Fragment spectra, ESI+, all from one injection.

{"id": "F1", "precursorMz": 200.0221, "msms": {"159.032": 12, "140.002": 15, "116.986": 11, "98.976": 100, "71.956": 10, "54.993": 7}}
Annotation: Reads as calcium adduct ion (CaC6H10NO4+). (p = 0.80). RT 171 s.

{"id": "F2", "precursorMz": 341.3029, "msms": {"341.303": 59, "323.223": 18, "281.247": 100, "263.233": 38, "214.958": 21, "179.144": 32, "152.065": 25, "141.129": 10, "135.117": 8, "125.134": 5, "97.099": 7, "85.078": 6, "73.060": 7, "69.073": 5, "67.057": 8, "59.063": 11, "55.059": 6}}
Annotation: Best ion formula, uncertain: C21H41O3+. This scan alone may not settle the call. RT 177 s.

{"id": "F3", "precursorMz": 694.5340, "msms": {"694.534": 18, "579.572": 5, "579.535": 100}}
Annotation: Best ion formula, uncertain: C37H77NO8P+. This scan alone may not settle the call. RT 178 s.

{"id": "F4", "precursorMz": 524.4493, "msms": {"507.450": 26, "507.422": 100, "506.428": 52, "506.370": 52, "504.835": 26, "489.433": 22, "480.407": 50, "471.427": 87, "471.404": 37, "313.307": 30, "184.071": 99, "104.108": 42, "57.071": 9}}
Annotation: Mass differences fit NH3 to 507.422. Low-mass fragments fit 104.108 C5H14NO+. Possible markers: 104.108 (choline). RT 210 s.

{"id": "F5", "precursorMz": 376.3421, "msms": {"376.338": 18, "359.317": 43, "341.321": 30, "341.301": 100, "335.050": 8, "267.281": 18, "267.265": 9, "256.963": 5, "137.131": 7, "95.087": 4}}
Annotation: Best ion formula, uncertain: C21H46NO4+. Another ion of the same compound would help confirm this. RT 220 s.

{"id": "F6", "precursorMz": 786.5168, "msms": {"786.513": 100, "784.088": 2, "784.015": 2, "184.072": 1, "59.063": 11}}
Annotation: Best ion formula, uncertain: C46H68N5O6+. Another ion of the same compound would help confirm this. RT 253 s.

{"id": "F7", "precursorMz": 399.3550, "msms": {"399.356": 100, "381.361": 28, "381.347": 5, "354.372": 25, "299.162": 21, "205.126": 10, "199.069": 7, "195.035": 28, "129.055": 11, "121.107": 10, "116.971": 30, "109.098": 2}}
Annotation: Mass differences fit H2O to 381.347. Low-mass fragments fit 129.055 C6H9O3+. RT 297 s.

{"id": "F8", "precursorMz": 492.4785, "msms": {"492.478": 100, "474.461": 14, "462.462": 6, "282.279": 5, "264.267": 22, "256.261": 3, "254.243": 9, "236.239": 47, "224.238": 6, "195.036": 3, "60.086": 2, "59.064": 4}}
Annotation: Best ion formula, uncertain: C32H62NO2+. Another ion of the same compound would help confirm this. RT 310 s.

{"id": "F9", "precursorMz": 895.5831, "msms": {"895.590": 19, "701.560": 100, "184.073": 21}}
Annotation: Tentatively the lipid PC 40:8;O3 (C48H80NO11P, [M+NH4]+). This scan alone may not settle the call. (p = 0.69). RT 316 s.
Peak formulas, by exact mass: 184.073 = C5H15NO4P+; 895.590 = C48H84N2O11P+ (precursor)

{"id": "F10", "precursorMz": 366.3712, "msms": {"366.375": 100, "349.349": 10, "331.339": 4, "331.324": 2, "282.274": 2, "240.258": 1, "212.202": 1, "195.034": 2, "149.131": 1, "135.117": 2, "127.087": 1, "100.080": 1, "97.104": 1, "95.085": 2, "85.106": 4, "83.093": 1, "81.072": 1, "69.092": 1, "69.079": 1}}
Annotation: Best ion formula, uncertain: C24H48NO+. This scan alone may not settle the call. RT 322 s.

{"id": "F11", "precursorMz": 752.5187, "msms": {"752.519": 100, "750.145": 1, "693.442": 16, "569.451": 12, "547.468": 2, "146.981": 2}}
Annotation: Composition C40H76NNaO8P+; not identified further. (p = 0.98). RT 336 s.
Peak formulas, by exact mass: 146.981 = C2H5NaO4P+; 752.519 = C40H76NNaO8P+ (precursor)

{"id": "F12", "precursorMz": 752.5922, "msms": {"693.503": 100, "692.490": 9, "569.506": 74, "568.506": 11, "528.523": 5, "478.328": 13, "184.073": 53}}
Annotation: Ranked ion formulas (unconfirmed): C42H84NNaO6P+ (score 0.18, explains 88%). RT 360 s.

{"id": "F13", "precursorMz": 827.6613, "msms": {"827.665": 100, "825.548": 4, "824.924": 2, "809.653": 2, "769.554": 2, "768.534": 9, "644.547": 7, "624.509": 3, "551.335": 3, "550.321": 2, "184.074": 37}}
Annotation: Best ion formula, uncertain: C47H92N2O7P+. RT 361 s.
Peak formulas, by exact mass: 184.074 = C5H15NO4P+; 809.653 = C47H90N2O6P+ loss of H2O; 827.665 = C47H92N2O7P+ (precursor)

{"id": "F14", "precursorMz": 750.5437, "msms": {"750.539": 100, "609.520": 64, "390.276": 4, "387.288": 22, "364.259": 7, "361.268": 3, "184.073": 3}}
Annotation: Composition C43H77NO7P+; not identified further. RT 400 s.

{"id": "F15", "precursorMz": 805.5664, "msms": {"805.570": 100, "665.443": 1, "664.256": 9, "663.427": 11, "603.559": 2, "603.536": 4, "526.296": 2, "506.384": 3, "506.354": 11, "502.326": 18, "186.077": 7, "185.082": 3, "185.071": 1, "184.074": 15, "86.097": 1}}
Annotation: Best ion formula, uncertain: C42H82N2O10P+. This scan alone may not settle the call. (p = 0.67). RT 411 s.
Peak formulas, by exact mass: 86.097 = C5H12N+; 184.074 = C5H15NO4P+; 185.071 = C11H9N2O+; 185.082 = C9H13O4+; 186.077 = C8H12NO4+; 506.384 = C30H52NO5+; 663.427 = C34H64O10P+ loss of C8H18N2; 665.443 = C34H66O10P+ loss of C8H16N2; 805.570 = C42H82N2O10P+ (precursor)

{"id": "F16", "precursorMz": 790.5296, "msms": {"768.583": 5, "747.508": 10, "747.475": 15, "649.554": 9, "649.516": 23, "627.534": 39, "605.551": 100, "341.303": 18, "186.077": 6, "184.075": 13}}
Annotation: Best ion formula, uncertain: C45H77NO8P+. (p = 0.83). RT 420 s.
Peak formulas, by exact mass: 184.075 = C12H10NO+; 186.077 = C8H12NO4+; 341.303 = C21H41O3+; 605.551 = C39H73O4+ loss of C6H4NO4P; 627.534 = C41H71O4+ loss of C4H6NO4P; 649.554 = C44H73O3+ loss of CH4NO5P

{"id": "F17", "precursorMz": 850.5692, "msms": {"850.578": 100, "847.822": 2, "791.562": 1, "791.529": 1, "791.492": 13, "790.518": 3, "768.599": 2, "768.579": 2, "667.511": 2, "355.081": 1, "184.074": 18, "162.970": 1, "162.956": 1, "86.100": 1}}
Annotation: Tentatively the lipid PC 38:3 (C46H86NO8P, [M+K]+). Another ion of the same compound would help confirm this. (p = 0.53). RT 423 s.
Peak formulas, by exact mass: 162.956 = C2H5KO4P+; 790.518 = C43H78KNO7P+ loss of C3H8O; 850.578 = C46H86KNO8P+ (precursor)

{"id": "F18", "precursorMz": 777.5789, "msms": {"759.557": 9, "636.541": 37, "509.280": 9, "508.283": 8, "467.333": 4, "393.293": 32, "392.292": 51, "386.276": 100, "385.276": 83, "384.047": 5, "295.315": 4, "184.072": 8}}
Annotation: Best ion formula, uncertain: C46H82O7P+. Another ion of the same compound would help confirm this. (p = 0.70). RT 431 s.
Peak formulas, by exact mass: 385.276 = C25H37O3+; 392.292 = C24H40O4+•

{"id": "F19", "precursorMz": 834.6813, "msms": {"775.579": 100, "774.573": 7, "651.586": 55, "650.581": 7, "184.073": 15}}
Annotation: Best ion formula, uncertain: C48H93NNaO8+. Another ion of the same compound would help confirm this. RT 441 s.

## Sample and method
Species named by the depositors: Homo sapiens/Rattus norvegicus
Sample: method: QTOF positive mode
Title: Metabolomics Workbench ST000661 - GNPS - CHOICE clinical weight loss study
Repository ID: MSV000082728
